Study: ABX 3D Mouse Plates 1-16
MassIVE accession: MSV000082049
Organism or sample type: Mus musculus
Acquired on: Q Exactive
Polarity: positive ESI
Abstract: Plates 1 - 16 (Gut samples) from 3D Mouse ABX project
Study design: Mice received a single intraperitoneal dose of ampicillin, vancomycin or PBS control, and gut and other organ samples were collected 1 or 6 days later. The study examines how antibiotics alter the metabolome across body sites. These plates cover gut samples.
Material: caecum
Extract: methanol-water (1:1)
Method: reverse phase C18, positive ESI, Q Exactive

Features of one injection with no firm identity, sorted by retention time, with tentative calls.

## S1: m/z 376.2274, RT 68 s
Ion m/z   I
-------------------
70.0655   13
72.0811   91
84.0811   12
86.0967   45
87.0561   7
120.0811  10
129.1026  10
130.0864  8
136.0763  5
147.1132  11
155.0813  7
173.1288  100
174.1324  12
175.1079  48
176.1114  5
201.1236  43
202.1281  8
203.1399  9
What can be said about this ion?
C16H31N4O6+; most likely C16H30N4O6 as [M+H]+. No structure assigned. What was isolated is the M+1 isotope of that ion. (p = 0.86)

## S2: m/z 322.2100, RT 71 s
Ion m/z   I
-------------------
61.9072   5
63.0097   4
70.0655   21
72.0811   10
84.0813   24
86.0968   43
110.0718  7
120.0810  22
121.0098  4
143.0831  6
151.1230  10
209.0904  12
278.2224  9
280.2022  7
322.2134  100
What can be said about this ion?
Fragments with one fitting formula: 151.1230 C9H15N2+, 120.0810 C8H10N+, 110.0718 C5H8N3+, 86.0968 C5H12N+, 84.0813 C5H10N+, 72.0811 C4H10N+, 70.0655 C4H8N+. Often a marker: 120.0810 (phenylalanine immonium), 110.0718 (histidine immonium), 86.0968 (leucine or isoleucine immonium); isomers are possible.

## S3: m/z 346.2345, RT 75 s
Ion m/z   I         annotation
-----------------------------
70.0655   18        C4H8N+
72.0812   14        C4H10N+
84.0809   8         C5H10N+
86.0966   100       C5H12N+
102.0553  3
120.0812  3
129.1026  7
199.1808  23        C11H23N2O+
227.1756  11        C12H23N2O2+
Identity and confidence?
[M+H]+ of C16H31N3O5; a weak lead is Leu-Leu-Thr, CC(C)CC(N)C(=O)NC(CC(C)C)C(=O)NC(C(=O)O)C(C)O or something close to it. Class: Polypeptides. (p = 0.50)

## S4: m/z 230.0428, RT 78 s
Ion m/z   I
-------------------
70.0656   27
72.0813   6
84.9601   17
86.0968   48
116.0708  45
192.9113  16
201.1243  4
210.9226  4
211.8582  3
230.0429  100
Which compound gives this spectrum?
Tentative composition C10H9NNaO4+. Another ion of the same compound would help confirm this.

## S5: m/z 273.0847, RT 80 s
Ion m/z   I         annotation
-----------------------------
70.0656   13        C4H8N+
72.0814   5         C4H10N+
77.0252   5         C5H3N+•
78.8822   5
84.0812   6         C5H10N+
86.0968   11
273.0852  100       C12H14N2NaO4+ (precursor)
What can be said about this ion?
Tentative composition C12H14N2NaO4+. Another ion of the same compound would help confirm this. (p = 0.82)

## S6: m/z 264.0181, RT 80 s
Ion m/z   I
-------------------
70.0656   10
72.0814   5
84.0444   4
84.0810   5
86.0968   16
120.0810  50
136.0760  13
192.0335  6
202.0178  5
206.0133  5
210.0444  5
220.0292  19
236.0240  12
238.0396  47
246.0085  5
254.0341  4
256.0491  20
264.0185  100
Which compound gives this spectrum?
Mass differences fit CO to 236.0240, CO2 to 220.0292. Fragments with one fitting formula: 84.0444 C4H6NO+, 70.0656 C4H8N+. Often a marker: 70.0656 (proline immonium); isomers are possible.

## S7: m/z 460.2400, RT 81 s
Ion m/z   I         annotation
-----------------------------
70.0656   11        C4H8N+
72.0812   33        C4H10N+
84.0446   9         C4H6NO+
84.0813   14        C5H10N+
86.0967   100       C5H12N+
101.0712  11        C4H9N2O+
102.0552  24        C4H8NO2+
129.0662  31        C5H9N2O2+
129.1026  36
130.0867  7         C6H12NO2+
147.0767  9         C5H11N2O3+
147.1130  8         C6H15N2O2+
162.0561  8         C9H8NO2+
173.1291  7         C8H17N2O2+
186.8094  6
187.1448  8         C9H19N2O2+
252.0252  8         C9H6N3O6+
394.7384  6
Identity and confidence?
C19H34N5O8+; most likely C19H33N5O8 as [M+H]+. No structure assigned. (p = 0.78)

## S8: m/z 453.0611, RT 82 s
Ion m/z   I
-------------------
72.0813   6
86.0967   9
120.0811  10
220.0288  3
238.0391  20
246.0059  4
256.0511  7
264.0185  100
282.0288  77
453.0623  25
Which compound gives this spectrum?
Fragments with one fitting formula: 120.0811 C8H10N+, 86.0967 C5H12N+, 72.0813 C4H10N+.

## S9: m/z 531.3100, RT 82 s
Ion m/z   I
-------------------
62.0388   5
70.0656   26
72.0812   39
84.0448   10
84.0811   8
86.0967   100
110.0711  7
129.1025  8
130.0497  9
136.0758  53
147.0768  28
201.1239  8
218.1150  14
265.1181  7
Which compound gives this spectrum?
Formula candidates: C26H47N2O7S+, score 0.56. Under C26H47N2O7S+: main product ions: 265.1181 C13H17N2O4+, 201.1239 C9H17N2O3+, 147.0768 C5H11N2O3+, 136.0758 C8H10NO+, 130.0497 C5H8NO3+, 86.0967 C5H12N+, 84.0811 C5H10N+, 84.0448 C4H6NO+, 72.0812 C4H10N+, 70.0656 C4H8N+.

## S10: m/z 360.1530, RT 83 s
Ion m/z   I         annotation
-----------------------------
70.0656   17        C4H8N+
72.0812   21        C4H10N+
84.0446   4         C4H6NO+
84.0812   17        C5H10N+
86.0967   100       C5H12N+
110.0716  7         C5H8N3+
129.1024  16
130.0866  7         C6H12NO2+
147.1124  7         C6H15N2O2+
169.0590  8         C5H10N2NaO3+
185.1652  4         C10H21N2O+
199.1807  31
213.0857  18        C7H14N2NaO4+
227.1765  6
315.9684  4
316.1280  7         C14H19N3NaO4+ loss of C2H4O
331.9607  5
360.1553  20        C16H23N3NaO5+ (precursor)
What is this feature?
[M+Na]+ of C16H23N3O5; a weak lead is Thr-Ala-Phe, CC(NC(=O)C(N)C(C)O)C(=O)NC(Cc1ccccc1)C(=O)O or something close to it. Another ion of the same compound would help confirm this. (p = 0.51)

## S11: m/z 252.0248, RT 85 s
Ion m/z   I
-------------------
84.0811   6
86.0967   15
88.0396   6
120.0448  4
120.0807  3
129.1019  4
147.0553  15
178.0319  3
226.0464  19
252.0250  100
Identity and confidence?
Fragments with one fitting formula: 88.0396 C3H6NO2+.

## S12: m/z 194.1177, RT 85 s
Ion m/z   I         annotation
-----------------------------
58.0657   13        C3H8N+
107.0496  4         C7H7O+ loss of C4H9NO
135.0444  75        C8H7O2+ loss of C3H9N
170.9149  3
188.9249  4
194.1180  100       C11H16NO2+ (precursor)
What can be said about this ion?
[M]+ of C11H16NO2; best candidate, uncertain: (4-carboxyphenyl)methyl-trimethylazanium, C[N+](C)(C)Cc1ccc(C(=O)O)cc1. (p = 0.58).
Structure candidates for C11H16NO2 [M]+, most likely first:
  (4-carboxyphenyl)methyl-trimethylazanium, C[N+](C)(C)Cc1ccc(C(=O)O)cc1 (0.58)
  (3-carboxyphenyl)methyl-trimethylazanium, C[N+](C)(C)Cc1cccc(C(=O)O)c1 (0.06)
  other (0.36)

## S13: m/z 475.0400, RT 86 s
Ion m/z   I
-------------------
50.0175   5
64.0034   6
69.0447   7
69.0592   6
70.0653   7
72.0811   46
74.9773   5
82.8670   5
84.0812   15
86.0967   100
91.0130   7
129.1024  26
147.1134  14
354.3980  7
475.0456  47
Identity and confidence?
Fragments with one fitting formula: 147.1134 C6H15N2O2+, 86.0967 C5H12N+, 84.0812 C5H10N+, 72.0811 C4H10N+, 70.0653 C4H8N+, 69.0447 C3H5N2+. Often a marker: 86.0967 (leucine or isoleucine immonium), 84.0812 (lysine or pipecolate immonium); isomers are possible.

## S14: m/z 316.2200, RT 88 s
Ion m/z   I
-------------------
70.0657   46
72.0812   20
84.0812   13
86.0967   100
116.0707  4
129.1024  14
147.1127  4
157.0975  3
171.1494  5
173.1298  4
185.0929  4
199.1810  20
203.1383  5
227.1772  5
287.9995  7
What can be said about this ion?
Fragments with one fitting formula: 86.0967 C5H12N+, 84.0812 C5H10N+, 72.0812 C4H10N+, 70.0657 C4H8N+. Often a marker: 86.0967 (leucine or isoleucine immonium), 70.0657 (proline immonium); isomers are possible.

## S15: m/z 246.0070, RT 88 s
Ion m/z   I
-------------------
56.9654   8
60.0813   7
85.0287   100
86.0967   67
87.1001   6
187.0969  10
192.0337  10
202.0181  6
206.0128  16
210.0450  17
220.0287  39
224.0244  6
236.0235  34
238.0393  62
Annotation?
Fragments with one fitting formula: 85.0287 C4H5O2+. Often a marker: 85.0287 (the acylcarnitine marker); isomers are possible.

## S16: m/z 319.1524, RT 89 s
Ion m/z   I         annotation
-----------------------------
70.0656   6         C4H8N+
72.0810   4
84.0807   4
86.0970   7         C5H12N+
110.0715  5         C5H8N3+
188.0717  20        C11H10NO2+
218.9631  4
231.0772  15        C12H11N2O3+ loss of C2H8N4
233.1394  5         C12H17N4O+ loss of C2H2N2O2
246.9565  30
248.9707  4
250.9881  13
259.1190  21        C13H15N4O2+ loss of CH4N2O
277.1299  100       C13H17N4O3+ loss of CH2N2
278.9818  4
301.9995  5
302.1246  68        C14H16N5O3+ loss of NH3
319.1529  59        C14H19N6O3+ (precursor)
What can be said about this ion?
Tentative composition C14H19N6O3+. This scan alone may not settle the call. (p = 0.69)

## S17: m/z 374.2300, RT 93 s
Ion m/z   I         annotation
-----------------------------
70.0654   12        C4H8N+
72.0812   9         C4H10N+
84.0812   14        C5H10N+
86.0967   100       C5H12N+
110.0713  3
120.0809  4
129.1026  11
130.0864  11        C6H12NO2+
147.1131  10        C6H15N2O2+
148.0610  8         C5H10NO4+
199.1809  31        C11H23N2O+
201.1245  3
227.1760  11        C12H23N2O2+
261.1460  3
Annotation?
[M+H]+ of C17H31N3O6; a weak lead is Ile-Ile-Glu, CCC(C)C(N)C(=O)NC(C(=O)NC(CCC(=O)O)C(=O)O)C(C)CC or something close to it. (p = 0.51).
Structure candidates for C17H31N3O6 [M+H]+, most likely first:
  Ile-Ile-Glu, CCC(C)C(N)C(=O)NC(C(=O)NC(CCC(=O)O)C(=O)O)C(C)CC (0.16)
  Leu-Leu-Glu, CC(C)CC(N)C(=O)NC(CC(C)C)C(=O)NC(CCC(=O)O)C(=O)O (0.10)
  Ile-Leu-Glu, CCC(C)C(N)C(=O)NC(CC(C)C)C(=O)NC(CCC(=O)O)C(=O)O (0.07)
  Leu-Ile-Glu, CCC(C)C(NC(=O)C(N)CC(C)C)C(=O)NC(CCC(=O)O)C(=O)O (0.05)
  other (0.62)

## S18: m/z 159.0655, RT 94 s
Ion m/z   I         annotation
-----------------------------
55.9350   28
57.0341   100       C3H5O+
61.0289   13        C2H5O2+ loss of C5H6O2
72.0448   7
72.9376   9
88.9688   8
90.9479   9
99.0442   4         C5H7O2+ loss of C2H4O2
104.0498  4
107.9507  5
114.0551  4
117.0549  11        C5H9O3+ loss of C2H2O
125.9614  7
128.9511  18
135.9459  12
146.9618  14
153.9565  8
159.0657  51        C7H11O4+ (precursor)
Annotation?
Tentative composition C7H11O4+. (p = 0.74).
Structure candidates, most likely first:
  Glyceryl diacetate, CC(=O)OCC(CO)OC(C)=O as [M+H-H2O]+ (0.28)
  (3-acetyloxy-2-hydroxypropyl) acetate, CC(=O)OCC(O)COC(C)=O as [M+H-H2O]+ (0.06)
  2-acetyloxyprop-1-enyl acetate, CC(=O)OC=C(C)OC(C)=O as [M+H]+ (0.03)
  other (0.63)

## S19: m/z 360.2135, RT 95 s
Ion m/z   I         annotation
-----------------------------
70.0655   15        C4H8N+
72.0811   27        C4H10N+
84.0449   6         C4H6NO+
84.0811   6         C5H10N+
86.0967   100       C5H12N+
110.0713  6         C5H8N3+
118.0868  29        C5H12NO2+
129.0664  7         C5H9N2O2+
129.1025  6
130.0861  7         C6H12NO2+
147.1133  5         C6H15N2O2+
197.1289  25        C10H17N2O2+
199.1808  20        C11H23N2O+
215.1393  34        C10H19N2O3+
227.1765  6         C12H23N2O2+
231.2072  4
268.0249  4
313.9499  4
Best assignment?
[M+H]+ of C16H29N3O6; a weak lead is Glu-Ile-Val, CCC(C)C(NC(=O)C(N)CCC(=O)O)C(=O)NC(C(=O)O)C(C)C or something close to it. Class: Polypeptides. (p = 0.51).
Structure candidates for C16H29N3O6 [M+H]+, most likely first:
  Glu-Ile-Val, CCC(C)C(NC(=O)C(N)CCC(=O)O)C(=O)NC(C(=O)O)C(C)C (0.34)
  Glu-Leu-Val, CC(C)CC(NC(=O)C(N)CCC(=O)O)C(=O)NC(C(=O)O)C(C)C (0.09)
  other (0.57)

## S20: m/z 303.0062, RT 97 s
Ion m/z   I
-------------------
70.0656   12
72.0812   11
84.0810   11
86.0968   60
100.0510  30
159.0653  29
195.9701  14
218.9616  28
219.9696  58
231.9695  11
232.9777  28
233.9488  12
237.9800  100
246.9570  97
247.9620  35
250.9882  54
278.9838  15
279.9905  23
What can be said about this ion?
Reads as inorganic or metal-containing ion. (p = 0.80)

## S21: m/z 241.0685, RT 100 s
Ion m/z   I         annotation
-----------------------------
70.0656   4
159.0654  33        C7H11O4+ loss of C2H3NaO2
181.0475  100       C7H10NaO4+ loss of C2H4O2
241.0686  59        C9H14NaO6+ (precursor)
Best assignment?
Likely triacetin, CC(=O)OCC(COC(C)=O)OC(C)=O (C9H14O6, [M+Na]+). Class: Glycerolipids. (p = 0.78).
Structure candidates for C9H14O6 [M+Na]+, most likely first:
  triacetin, CC(=O)OCC(COC(C)=O)OC(C)=O (0.78)
  other (0.22)

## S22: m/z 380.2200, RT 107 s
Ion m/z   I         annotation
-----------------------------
70.0655   11        C4H8N+
72.0813   100       C4H10N+
84.0447   7         C4H6NO+
84.0811   22        C5H10N+
86.0967   56        C5H12N+
110.0719  7         C5H8N3+
120.0813  6         C8H10N+
129.1025  10
136.0759  9         C8H10NO+
169.0591  7
171.1498  52        C9H19N2O+
182.0812  9         C9H12NO3+
199.1452  24        C10H19N2O2+
213.0922  6
247.2385  6
268.1272  9
273.1599  6         C16H21N2O2+
311.9278  5
Which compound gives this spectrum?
[M+H]+ of C19H29N3O5; a weak lead is Val-Val-Tyr, CC(C)C(N)C(=O)NC(C(=O)NC(Cc1ccc(O)cc1)C(=O)O)C(C)C or something close to it. Class: Polypeptides. (p = 0.69).
Structure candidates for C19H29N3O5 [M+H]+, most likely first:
  Val-Val-Tyr, CC(C)C(N)C(=O)NC(C(=O)NC(Cc1ccc(O)cc1)C(=O)O)C(C)C (0.69)
  other (0.31)

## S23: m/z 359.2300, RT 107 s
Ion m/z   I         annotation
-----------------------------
70.0655   26        C4H8N+
72.0813   39        C4H10N+
84.0446   8         C4H6NO+
84.0811   16        C5H10N+
86.0967   100       C5H12N+
110.0715  8         C5H8N3+
118.0864  14        C5H12NO2+
129.0659  6         C5H9N2O2+
129.1027  9
130.0866  7         C6H12NO2+
132.1027  26        C6H14NO2+
182.1294  31        C9H16N3O+
183.1133  30        C9H15N2O2+
197.1287  8         C10H17N2O2+
200.1407  6
215.1406  7
228.1357  6
341.2213  9
What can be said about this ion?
[M+H]+ of C16H30N4O5; a weak lead is Gln-Val-Leu, CC(C)CC(NC(=O)C(NC(=O)C(N)CCC(N)=O)C(C)C)C(=O)O or something close to it. (p = 0.51).
Structure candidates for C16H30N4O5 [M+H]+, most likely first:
  Gln-Val-Leu, CC(C)CC(NC(=O)C(NC(=O)C(N)CCC(N)=O)C(C)C)C(=O)O (0.18)
  Gln-Val-Ile, CCC(C)C(NC(=O)C(NC(=O)C(N)CCC(N)=O)C(C)C)C(=O)O (0.10)
  Gln-Leu-Val, CC(C)CC(NC(=O)C(N)CCC(N)=O)C(=O)NC(C(=O)O)C(C)C (0.05)
  other (0.67)

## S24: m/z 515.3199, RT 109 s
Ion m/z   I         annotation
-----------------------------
70.0656   21        C4H8N+
72.0812   100       C4H10N+
73.0240   6
86.0968   10        C5H12N+
110.0717  6         C5H8N3+
121.9893  5
129.1022  12
171.1498  26        C9H19N2O+
183.1129  8         C9H15N2O2+
189.1218  6
199.1446  27        C10H19N2O2+
228.1347  26        C10H18N3O3+
249.8854  5
262.9257  6
269.9545  5
327.2032  30        C15H27N4O4+
381.2432  5
430.8169  6
Which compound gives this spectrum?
C23H43N6O7+; most likely C23H42N6O7 as [M+H]+. No structure assigned. Class: Carboxylic acids and derivatives. (p = 0.80).
Structure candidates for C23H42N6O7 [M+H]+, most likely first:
  CC(NC(=O)C(NC(=O)C(C)NC(=O)CNC(=O)C(NC(=O)C(N)C(C)C)C(C)C)C(C)C)C(=O)O (in silico) (0.13)
  other (0.87)

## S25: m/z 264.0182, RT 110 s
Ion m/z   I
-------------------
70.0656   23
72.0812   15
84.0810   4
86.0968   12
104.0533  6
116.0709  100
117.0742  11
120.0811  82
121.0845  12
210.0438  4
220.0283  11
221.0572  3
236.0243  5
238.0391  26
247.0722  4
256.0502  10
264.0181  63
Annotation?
Mass differences fit CO2 to 220.0283. Fragments with one fitting formula: 70.0656 C4H8N+. Often a marker: 70.0656 (proline immonium); isomers are possible. Formula candidates: C8H10NO7S+, score 0.23.
